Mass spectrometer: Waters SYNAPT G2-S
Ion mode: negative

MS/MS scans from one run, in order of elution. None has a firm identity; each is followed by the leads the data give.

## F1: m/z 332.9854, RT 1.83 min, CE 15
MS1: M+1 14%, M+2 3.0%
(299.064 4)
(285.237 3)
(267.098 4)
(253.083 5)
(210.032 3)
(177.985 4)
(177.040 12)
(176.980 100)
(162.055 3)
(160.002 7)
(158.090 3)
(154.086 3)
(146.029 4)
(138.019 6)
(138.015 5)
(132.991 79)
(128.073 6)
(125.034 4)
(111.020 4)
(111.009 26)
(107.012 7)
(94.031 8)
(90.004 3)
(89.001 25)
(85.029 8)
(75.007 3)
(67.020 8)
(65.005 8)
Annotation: No confident formula. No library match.

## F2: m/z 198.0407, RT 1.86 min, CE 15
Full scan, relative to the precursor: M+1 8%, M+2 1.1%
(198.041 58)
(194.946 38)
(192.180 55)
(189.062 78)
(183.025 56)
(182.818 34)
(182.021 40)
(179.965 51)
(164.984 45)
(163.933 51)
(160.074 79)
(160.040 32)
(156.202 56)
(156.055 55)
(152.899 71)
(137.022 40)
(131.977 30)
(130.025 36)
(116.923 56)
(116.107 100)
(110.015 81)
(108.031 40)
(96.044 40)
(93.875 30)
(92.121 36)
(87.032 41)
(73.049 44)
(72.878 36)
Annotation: No confident formula. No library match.

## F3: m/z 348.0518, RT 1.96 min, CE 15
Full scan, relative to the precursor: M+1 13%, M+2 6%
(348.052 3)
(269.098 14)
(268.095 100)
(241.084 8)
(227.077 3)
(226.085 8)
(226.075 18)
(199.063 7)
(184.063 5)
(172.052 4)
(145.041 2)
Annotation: Likely formula C12H11N7O4S ([M-H]-, ion C12H10N7O4S-).
Fragment ions: 348.052: precursor; 268.095: C12H10N7O-; 241.084: C11H9N6O-; 226.085: C10H8N7-; 226.075: C11H8N5O-; 199.063: C10H7N4O-
Chance of each structure for C12H11N7O4S [M-H]-: Hydroxytriamterene sulfate, Nc1nc(N)c2nc(-c3ccc(OS(=O)(=O)O)cc3)c(N)nc2n1 (0.46); Nc1nc(N)c2nc(-c3cccc(OS(=O)(=O)O)c3)c(N)nc2n1 (in silico) (0.07); other (0.47)
